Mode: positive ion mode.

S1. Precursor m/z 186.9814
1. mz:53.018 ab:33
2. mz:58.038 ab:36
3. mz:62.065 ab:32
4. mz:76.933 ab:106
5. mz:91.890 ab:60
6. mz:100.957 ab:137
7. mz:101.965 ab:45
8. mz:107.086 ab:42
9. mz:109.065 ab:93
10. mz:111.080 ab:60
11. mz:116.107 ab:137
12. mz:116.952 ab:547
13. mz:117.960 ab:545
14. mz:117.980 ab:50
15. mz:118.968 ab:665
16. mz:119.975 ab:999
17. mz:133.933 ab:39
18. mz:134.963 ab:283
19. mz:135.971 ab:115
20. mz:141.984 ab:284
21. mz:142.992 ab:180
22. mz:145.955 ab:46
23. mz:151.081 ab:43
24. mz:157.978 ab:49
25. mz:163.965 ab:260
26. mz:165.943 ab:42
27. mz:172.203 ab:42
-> Likely inorganic or metal-containing ion. (p = 0.80). RT 6.4 min.

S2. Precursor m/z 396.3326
1. mz:57.070 ab:203 (C4H9+)
2. mz:71.086 ab:166 (C5H11+)
3. mz:73.065 ab:58 (C4H9O+)
4. mz:81.053 ab:33
5. mz:85.101 ab:270 (C6H13+)
6. mz:86.055 ab:31
7. mz:89.060 ab:999 (C4H9O2+)
8. mz:90.063 ab:54
9. mz:90.977 ab:38
10. mz:109.102 ab:41 (C8H13+)
11. mz:118.019 ab:32
12. mz:133.086 ab:573 (C6H13O3+)
13. mz:151.877 ab:32
14. mz:177.112 ab:117 (C8H17O4+)
15. mz:239.149 ab:260 (C10H23O6+)
16. mz:244.732 ab:38
17. mz:315.761 ab:33
18. mz:364.893 ab:38
19. mz:379.306 ab:204 (C20H43O6+ loss of NH3)
-> [M+NH4]+ of C20H42O6; a weak lead is 2-[2-[2-[2-(2-decoxyethoxy)ethoxy]ethoxy]ethoxy]ethanol, CCCCCCCCCCOCCOCCOCCOCCOCCO or something close to it. Class: Organooxygen compounds. (p = 0.51). RT 6.4 min.
Candidates for C20H42O6 [M+NH4]+, with the chance of each: 2-[2-[2-[2-(2-decoxyethoxy)ethoxy]ethoxy]ethoxy]ethanol, CCCCCCCCCCOCCOCCOCCOCCOCCO (0.51); CCCCC(C)CCCCOCCOCCOCCOCCOCCO (0.06); CCCCCCC(C)CCOCCOCCOCCOCCOCCO (0.05); CC(C)CCCCCCCOCCOCCOCCOCCOCCO (0.04); CCCCCC(C)CCCOCCOCCOCCOCCOCCO (0.04); none of these (0.30)

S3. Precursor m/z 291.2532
1. mz:57.070 ab:137 (C4H9+)
2. mz:71.086 ab:202 (C5H11+)
3. mz:80.948 ab:52
4. mz:85.101 ab:151 (C6H13+)
5. mz:88.040 ab:44
6. mz:89.060 ab:845
7. mz:90.977 ab:148
8. mz:102.055 ab:57
9. mz:112.142 ab:41
10. mz:132.066 ab:488
11. mz:133.087 ab:87
12. mz:150.088 ab:51
13. mz:151.096 ab:335 (C6H15O4+)
14. mz:160.061 ab:999
15. mz:161.876 ab:46
16. mz:169.086 ab:52
-> Ion formula C16H35O4+; adduct and structure open. Class: Organooxygen compounds. (p = 1.00). RT 6.4 min.

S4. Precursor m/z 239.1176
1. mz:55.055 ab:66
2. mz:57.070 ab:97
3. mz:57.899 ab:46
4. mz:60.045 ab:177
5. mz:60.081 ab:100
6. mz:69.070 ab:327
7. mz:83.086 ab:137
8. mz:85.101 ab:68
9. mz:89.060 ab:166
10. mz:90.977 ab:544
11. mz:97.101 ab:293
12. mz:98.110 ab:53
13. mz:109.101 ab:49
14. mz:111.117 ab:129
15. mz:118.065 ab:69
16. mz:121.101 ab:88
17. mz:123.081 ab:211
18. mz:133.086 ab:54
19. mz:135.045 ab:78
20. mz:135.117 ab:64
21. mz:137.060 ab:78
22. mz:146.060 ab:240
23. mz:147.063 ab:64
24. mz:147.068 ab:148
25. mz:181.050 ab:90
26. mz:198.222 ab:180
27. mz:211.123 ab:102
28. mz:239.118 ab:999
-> Tentative composition C15H15N2O+. The call may need more than this one scan. RT 6.4 min.

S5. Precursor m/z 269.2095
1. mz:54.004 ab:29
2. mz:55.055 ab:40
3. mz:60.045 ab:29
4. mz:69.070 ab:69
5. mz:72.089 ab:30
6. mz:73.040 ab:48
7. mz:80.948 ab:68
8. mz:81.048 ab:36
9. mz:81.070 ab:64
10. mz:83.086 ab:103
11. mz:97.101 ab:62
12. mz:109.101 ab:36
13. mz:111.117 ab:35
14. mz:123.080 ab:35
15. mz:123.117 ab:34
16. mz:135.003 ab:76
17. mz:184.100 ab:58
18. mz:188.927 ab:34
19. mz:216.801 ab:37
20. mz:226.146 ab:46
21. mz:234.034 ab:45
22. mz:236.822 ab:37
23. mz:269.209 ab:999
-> Tentative composition C14H30NaO3+. Another ion of the same compound would help confirm this. RT 6.5 min.

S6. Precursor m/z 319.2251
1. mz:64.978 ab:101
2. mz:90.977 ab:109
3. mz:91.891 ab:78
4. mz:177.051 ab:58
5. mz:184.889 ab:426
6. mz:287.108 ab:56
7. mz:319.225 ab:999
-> Ion formula C18H32NaO3+; adduct and structure open. Another ion of the same compound would help confirm this. RT 6.5 min.

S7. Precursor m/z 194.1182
1. mz:51.940 ab:22
2. mz:57.070 ab:23 (C4H9+)
3. mz:58.066 ab:206 (C3H8N+)
4. mz:60.045 ab:45 (C2H6NO+)
5. mz:67.055 ab:23 (C5H7+)
6. mz:76.074 ab:21
7. mz:89.060 ab:149
8. mz:90.095 ab:20
9. mz:91.890 ab:32
10. mz:93.070 ab:68 (C7H9+)
11. mz:102.948 ab:26
12. mz:103.956 ab:28
13. mz:107.086 ab:50 (C8H11+ loss of C3H5NO2)
14. mz:109.101 ab:24 (C8H13+ loss of C3H3NO2)
15. mz:112.006 ab:20
16. mz:113.964 ab:71
17. mz:119.951 ab:27
18. mz:125.965 ab:58
19. mz:126.972 ab:68
20. mz:130.017 ab:25
21. mz:131.952 ab:44
22. mz:133.086 ab:43
23. mz:135.044 ab:467 (C8H7O2+ loss of C3H9N)
24. mz:135.081 ab:20 (C9H11O+ loss of C2H5NO)
25. mz:135.117 ab:479 (C10H15+ loss of CHNO2)
26. mz:136.048 ab:47
27. mz:136.120 ab:51
28. mz:137.096 ab:28 (C9H13O+ loss of C2H3NO)
29. mz:140.952 ab:20
30. mz:143.975 ab:23
31. mz:149.060 ab:21 (C9H9O2+ loss of C2H7N)
32. mz:149.962 ab:109
33. mz:152.144 ab:29
34. mz:163.860 ab:22
35. mz:172.978 ab:94
36. mz:194.118 ab:999 (precursor)
-> Tentative composition C11H16NO2+. (p = 0.80). RT 6.5 min.
Candidates, with the chance of each: (3-carboxyphenyl)methyl-trimethylazanium, C[N+](C)(C)Cc1cccc(C(=O)O)c1 as [M]+ (0.30); (4-carboxyphenyl)methyl-trimethylazanium, C[N+](C)(C)Cc1ccc(C(=O)O)cc1 as [M]+ (0.17); 1,3-Benzodioxolylbutanamine, CCC(N)Cc1ccc2c(c1)OCO2 as [M+H]+ (0.07); none of these (0.46)

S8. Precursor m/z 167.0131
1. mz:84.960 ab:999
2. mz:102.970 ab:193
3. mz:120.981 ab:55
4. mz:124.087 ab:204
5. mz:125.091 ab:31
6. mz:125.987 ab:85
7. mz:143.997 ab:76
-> Probably not a sample metabolite as such: calcium adduct ion, CaC5H7N2O2+. (p = 0.89). RT 6.5 min.

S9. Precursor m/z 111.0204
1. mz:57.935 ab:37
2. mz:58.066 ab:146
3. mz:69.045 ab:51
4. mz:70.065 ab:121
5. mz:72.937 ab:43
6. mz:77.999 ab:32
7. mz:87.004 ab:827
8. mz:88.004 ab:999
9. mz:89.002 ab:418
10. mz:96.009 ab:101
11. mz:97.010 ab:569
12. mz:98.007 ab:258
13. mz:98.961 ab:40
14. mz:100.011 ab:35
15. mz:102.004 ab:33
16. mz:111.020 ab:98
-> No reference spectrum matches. No formula scored well. RT 6.5 min.

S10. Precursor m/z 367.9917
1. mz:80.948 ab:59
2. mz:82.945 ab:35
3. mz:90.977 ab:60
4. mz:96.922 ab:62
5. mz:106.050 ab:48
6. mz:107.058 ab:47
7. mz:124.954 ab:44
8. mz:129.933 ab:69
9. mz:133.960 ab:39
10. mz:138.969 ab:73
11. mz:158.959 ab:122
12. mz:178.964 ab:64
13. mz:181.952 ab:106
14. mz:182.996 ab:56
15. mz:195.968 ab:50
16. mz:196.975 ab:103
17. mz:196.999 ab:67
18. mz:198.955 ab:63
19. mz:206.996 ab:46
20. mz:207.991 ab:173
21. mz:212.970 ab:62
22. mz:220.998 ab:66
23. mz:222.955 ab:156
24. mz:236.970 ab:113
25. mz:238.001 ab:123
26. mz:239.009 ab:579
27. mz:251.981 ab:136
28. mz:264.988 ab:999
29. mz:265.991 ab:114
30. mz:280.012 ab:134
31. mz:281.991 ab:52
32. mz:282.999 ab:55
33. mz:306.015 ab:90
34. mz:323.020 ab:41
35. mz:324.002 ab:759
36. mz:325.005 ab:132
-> Likely metal adduct ion. (p = 0.78). RT 6.5 min.

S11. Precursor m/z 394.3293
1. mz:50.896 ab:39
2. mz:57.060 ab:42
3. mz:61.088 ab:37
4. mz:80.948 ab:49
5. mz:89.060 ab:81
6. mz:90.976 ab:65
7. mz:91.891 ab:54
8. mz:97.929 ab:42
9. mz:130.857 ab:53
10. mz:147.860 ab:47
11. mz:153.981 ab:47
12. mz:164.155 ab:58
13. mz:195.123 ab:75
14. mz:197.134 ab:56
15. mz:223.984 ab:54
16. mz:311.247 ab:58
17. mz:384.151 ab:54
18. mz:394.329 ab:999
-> Ion formula C22H45NNaO3+; adduct and structure open. Another ion of the same compound would help confirm this. RT 6.6 min.

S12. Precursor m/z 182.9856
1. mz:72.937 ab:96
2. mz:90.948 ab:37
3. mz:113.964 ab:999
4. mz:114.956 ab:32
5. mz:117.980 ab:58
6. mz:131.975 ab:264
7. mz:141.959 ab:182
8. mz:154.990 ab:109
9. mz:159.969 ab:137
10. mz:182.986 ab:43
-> Likely inorganic or metal-containing ion. (p = 0.80). RT 6.6 min.

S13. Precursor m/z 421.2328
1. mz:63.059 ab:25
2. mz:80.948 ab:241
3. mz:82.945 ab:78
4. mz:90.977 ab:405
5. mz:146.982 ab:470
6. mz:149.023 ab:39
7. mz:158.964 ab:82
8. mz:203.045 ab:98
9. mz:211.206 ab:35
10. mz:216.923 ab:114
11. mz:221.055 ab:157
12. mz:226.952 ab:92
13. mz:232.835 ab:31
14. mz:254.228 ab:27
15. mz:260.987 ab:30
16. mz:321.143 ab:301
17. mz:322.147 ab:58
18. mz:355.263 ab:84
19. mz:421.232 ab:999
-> Likely Tri(butoxyethyl)phosphate, CCCCOCCOP(=O)(OCCOCCCC)OCCOCCCC (C18H39O7P, [M+Na]+). RT 6.6 min.

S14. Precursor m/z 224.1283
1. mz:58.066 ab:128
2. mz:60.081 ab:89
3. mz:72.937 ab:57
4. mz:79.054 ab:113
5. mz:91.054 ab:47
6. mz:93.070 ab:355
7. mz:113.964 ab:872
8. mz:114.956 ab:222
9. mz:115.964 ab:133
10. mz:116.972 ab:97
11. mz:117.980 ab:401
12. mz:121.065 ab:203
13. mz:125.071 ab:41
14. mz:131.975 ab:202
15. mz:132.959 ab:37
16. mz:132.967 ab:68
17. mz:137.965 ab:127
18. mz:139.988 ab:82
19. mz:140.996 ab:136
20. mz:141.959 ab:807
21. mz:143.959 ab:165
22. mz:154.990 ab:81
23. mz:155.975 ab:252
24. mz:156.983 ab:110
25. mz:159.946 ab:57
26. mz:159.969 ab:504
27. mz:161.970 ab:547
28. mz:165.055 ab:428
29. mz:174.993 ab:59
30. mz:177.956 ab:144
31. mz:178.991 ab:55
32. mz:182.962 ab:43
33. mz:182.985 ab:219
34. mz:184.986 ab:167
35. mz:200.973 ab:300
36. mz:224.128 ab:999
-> Tentative composition C12H18NO3+. The call may need more than this one scan. Much of the strong signal is not assigned to this ion. RT 6.6 min.

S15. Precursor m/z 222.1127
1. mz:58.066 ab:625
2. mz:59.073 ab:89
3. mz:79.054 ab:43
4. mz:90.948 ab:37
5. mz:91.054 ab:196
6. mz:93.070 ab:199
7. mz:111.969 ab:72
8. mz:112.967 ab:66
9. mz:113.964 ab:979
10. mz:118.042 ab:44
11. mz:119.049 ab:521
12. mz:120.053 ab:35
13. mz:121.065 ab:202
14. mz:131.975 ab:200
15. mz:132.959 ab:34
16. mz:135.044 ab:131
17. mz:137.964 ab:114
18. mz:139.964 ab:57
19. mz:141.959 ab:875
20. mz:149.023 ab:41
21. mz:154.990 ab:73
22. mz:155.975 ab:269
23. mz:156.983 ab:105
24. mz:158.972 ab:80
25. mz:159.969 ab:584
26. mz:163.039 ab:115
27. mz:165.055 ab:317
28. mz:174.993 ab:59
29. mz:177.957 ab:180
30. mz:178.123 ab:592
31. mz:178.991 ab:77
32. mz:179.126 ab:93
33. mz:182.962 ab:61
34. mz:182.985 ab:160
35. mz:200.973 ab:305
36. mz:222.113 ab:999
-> Tentative composition C12H16NO3+. RT 6.6 min.

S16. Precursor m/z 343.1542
1. mz:80.948 ab:52
2. mz:105.034 ab:715 (C7H5O+)
3. mz:106.037 ab:46
4. mz:112.100 ab:124
5. mz:163.075 ab:999 (C10H11O2+)
6. mz:164.079 ab:116
7. mz:300.024 ab:51
-> Tentative composition C20H23O5+. Another ion of the same compound would help confirm this. (p = 0.89). RT 6.6 min.

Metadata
Source: Rattus norvegicus
Mass spectrometer: Q Exactive
Run details: time: baseline; sex: female
Project: Nicotine Feeding Response Metabolomics
Repository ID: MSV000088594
